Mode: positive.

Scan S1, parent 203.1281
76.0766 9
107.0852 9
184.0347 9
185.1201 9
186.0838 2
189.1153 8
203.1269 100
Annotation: Best ion formula, uncertain: C10H19O4+. tR 3.9 min.

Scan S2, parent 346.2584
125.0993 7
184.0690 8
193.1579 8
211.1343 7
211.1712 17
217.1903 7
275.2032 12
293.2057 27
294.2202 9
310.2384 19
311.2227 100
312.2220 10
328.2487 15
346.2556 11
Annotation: Neutral losses: H2O to 328.2487, 2 H2O to 310.2384. Peaks explained: 328.2487 C18H34NO4+, 311.2227 C18H31O4+, 310.2384 C18H32NO3+. Best ion formula, uncertain: C18H36NO5+. Confidence 0.88. tR 3.8 min.

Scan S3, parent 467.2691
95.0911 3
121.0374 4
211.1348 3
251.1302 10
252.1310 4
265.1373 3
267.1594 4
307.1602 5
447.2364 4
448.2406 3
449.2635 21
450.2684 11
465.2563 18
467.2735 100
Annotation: No annotation. tR 4.1 min.

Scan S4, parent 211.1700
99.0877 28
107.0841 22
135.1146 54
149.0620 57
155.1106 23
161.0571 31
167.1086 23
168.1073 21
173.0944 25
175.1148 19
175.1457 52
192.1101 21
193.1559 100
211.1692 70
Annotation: Ion formula C13H23O2+; adduct and structure open. This scan alone may not settle the call. Some main peaks are unassigned, so the spectrum may be mixed. tR 3.9 min.

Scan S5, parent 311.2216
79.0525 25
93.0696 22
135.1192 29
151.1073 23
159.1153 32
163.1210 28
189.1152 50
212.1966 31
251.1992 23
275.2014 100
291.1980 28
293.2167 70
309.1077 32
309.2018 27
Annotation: Neutral losses: 2 H2O to 275.2014. Fragments: 275.2014 C18H27O2+, 93.0696 C7H9+. Ion formula C18H31O4+; adduct and structure open. Some main peaks are unassigned, so the spectrum may be mixed. tR 4.0 min.

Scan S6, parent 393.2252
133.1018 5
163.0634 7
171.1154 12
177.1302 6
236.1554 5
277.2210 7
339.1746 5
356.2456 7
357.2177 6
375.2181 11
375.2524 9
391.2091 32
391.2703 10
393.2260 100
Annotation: Best ion formula, uncertain: C20H34NaO6+. tR 3.8 min.

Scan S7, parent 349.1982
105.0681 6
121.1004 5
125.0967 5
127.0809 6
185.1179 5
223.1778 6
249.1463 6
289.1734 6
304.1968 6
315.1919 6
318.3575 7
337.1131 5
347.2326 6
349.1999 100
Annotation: Best ion formula, uncertain: C18H30NaO5+. This scan alone may not settle the call. tR 4.1 min.

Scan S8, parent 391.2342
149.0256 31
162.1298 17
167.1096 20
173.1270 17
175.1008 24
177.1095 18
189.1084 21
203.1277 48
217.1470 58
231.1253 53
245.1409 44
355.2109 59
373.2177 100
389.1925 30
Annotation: Best ion formula, uncertain: C19H35O8+. This scan alone may not settle the call. Some main peaks are unassigned, so the spectrum may be mixed. tR 3.9 min.

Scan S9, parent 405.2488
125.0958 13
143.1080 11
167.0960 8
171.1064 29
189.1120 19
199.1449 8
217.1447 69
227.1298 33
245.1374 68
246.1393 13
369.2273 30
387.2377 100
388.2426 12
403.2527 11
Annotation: Neutral losses: H2O to 387.2377, 2 H2O to 369.2273. Ion formula C20H37O8+; adduct and structure open. This scan alone may not settle the call. tR 4.1 min.

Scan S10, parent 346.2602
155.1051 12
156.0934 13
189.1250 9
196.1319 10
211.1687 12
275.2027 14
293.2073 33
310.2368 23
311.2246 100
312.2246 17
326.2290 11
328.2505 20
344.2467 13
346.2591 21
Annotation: Neutral losses: H2O to 328.2505. Ion formula C18H36NO5+; adduct and structure open. This scan alone may not settle the call. tR 3.8 min.

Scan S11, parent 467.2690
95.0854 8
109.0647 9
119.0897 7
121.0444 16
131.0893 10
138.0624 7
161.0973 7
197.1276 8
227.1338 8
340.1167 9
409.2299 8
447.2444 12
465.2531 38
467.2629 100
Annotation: Low-mass fragments fit 109.0647 C7H9O+, 95.0854 C7H11+. tR 3.8 min.

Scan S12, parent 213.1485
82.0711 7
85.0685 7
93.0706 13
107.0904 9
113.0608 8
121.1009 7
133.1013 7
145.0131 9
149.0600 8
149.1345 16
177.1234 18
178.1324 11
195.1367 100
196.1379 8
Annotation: Ion formula C12H21O3+; adduct and structure open. This scan alone may not settle the call. tR 4.2 min.

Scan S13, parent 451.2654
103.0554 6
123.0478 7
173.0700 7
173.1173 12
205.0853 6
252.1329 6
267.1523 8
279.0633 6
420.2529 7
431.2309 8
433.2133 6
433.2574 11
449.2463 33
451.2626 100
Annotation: Low-mass fragments fit 173.1173 C9H17O3+. tR 3.8 min.

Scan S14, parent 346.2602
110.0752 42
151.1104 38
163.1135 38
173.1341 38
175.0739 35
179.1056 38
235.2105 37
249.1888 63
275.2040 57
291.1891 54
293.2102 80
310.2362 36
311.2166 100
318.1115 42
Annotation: Best ion formula, uncertain: C18H36NO5+. This scan alone may not settle the call. Some main peaks are unassigned, so the spectrum may be mixed. tR 3.9 min.

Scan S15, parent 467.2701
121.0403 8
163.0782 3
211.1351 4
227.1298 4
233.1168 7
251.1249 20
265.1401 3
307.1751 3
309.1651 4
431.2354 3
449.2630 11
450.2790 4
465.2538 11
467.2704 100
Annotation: Unknown. tR 4.0 min.

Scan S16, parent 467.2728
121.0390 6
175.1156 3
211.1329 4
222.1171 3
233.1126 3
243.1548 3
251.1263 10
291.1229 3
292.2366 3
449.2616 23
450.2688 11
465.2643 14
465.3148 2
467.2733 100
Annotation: Neutral losses: H2O to 449.2616. Peaks explained: 449.2616 C22H38N2NaO6+, 251.1263 C12H20NaO4+. Best ion formula, uncertain: C22H40N2NaO7+. Confidence 0.58. tR 4.1 min.
Ranked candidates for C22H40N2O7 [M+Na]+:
Broussonetine J, CC(=O)N1CCCCC1C(O)C(O)CCCCCCC1C(O)C(O)C(CO)N1C(C)=O 0.38
not listed 0.62

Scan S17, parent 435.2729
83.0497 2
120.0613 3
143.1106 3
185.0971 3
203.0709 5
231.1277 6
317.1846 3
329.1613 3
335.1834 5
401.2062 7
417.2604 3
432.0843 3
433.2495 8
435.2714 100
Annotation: Low-mass fragments fit 83.0497 C5H7O+. tR 4.1 min.

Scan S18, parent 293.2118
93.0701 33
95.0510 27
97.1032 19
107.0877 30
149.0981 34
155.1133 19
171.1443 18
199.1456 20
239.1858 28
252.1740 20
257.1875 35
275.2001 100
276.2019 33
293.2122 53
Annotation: Main product ions: 275.2001 C18H27O2+, 93.0701 C7H9+. Best ion formula, uncertain: C18H29O3+. Some main peaks are unassigned, so the spectrum may be mixed. tR 4.0 min.

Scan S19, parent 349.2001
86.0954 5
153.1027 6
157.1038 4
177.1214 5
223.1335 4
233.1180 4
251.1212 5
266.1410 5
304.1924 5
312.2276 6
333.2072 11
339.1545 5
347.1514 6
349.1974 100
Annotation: Low-mass fragments fit 153.1027 C8H13N2O+. tR 4.1 min.

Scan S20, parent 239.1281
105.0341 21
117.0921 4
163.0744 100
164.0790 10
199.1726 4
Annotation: Ion formula C13H19O4+; adduct and structure open. This scan alone may not settle the call. tR 4.1 min.

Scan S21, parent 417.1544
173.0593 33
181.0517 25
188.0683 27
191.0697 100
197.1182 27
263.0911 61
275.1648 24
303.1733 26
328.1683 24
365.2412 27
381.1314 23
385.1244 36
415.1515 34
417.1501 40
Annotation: Fragment formulas: 263.0911 C14H15O5+, 197.1182 C11H17O3+, 191.0697 C11H11O3+, 173.0593 C11H9O2+. Best ion formula, uncertain: C22H25O8+. tR 3.8 min.

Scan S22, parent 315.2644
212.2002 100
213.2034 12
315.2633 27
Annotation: Tentatively 2-[3-(decanoylamino)propyl-dimethylazaniumyl]acetate, CCCCCCCCCC(=O)NCCC[N+](C)(C)CC(=O)[O-] (C17H34N2O3, [M+H]+). Confidence 0.68. tR 4.0 min.
Ranked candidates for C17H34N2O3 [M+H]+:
2-[3-(decanoylamino)propyl-dimethylazaniumyl]acetate, CCCCCCCCCC(=O)NCCC[N+](C)(C)CC(=O)[O-] 0.68
not listed 0.32

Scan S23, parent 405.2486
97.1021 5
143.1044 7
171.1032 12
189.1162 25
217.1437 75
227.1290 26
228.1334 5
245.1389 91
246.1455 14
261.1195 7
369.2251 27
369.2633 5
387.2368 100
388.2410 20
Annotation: Fragment formulas: 387.2368 C20H35O7+, 245.1389 C12H21O5+. Best ion formula, uncertain: C20H37O8+. tR 4.1 min.

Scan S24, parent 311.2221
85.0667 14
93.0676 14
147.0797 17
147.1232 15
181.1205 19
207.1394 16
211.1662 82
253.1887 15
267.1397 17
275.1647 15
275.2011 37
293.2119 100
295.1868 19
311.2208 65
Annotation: Neutral losses: H2O to 293.2119, 2 H2O to 275.2011. Peaks explained: 293.2119 C18H29O3+, 275.2011 C18H27O2+, 147.0797 C10H11O+. Ion C18H31O4+, likely [M+H]+ of C18H30O4; structure open. tR 3.8 min.

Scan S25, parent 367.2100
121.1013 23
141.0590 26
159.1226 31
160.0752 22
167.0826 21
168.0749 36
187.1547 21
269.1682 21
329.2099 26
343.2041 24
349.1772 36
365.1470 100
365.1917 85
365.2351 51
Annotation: Low-mass fragments fit 121.1013 C9H13+. tR 3.8 min.

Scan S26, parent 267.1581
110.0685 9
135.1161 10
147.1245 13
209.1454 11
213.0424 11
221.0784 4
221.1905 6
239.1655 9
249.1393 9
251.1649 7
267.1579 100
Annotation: Neutral losses: C5H8O4 to 135.1161. Best ion formula, uncertain: C15H23O4+. This scan alone may not settle the call. tR 4.1 min.

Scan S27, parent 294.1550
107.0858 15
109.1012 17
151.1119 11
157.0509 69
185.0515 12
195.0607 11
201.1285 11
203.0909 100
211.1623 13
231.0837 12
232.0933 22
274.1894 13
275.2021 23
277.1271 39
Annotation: Neutral losses: C3H9NO2 to 203.0909. Assigned ions: 203.0909 C9H15O5+, 151.1119 C10H15O+, 109.1012 C8H13+, 107.0858 C8H11+. Tentatively Triethyl citrate, CCOC(=O)CC(O)(CC(=O)OCC)C(=O)OCC (C12H20O7, [M+NH4]+). tR 3.8 min.

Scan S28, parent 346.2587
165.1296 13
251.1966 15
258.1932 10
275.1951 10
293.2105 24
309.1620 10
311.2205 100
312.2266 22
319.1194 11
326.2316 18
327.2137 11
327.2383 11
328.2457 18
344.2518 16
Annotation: Best ion formula, uncertain: C18H36NO5+. tR 3.9 min.

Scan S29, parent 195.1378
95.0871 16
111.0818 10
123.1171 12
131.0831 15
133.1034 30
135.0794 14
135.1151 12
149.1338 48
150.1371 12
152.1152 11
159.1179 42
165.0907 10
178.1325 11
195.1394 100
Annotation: Neutral losses: 2 H2O to 159.1179. Ion C12H19O2+, likely [M+H]+ of C12H18O2; structure open. tR 4.2 min.

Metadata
Species: Homo sapiens
MS platform: maXis
Preparation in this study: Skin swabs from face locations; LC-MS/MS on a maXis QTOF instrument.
This injection: time: day 1, 0 hours after first use; treatment: Colgate facial cleanser; material: facial skin swab
Data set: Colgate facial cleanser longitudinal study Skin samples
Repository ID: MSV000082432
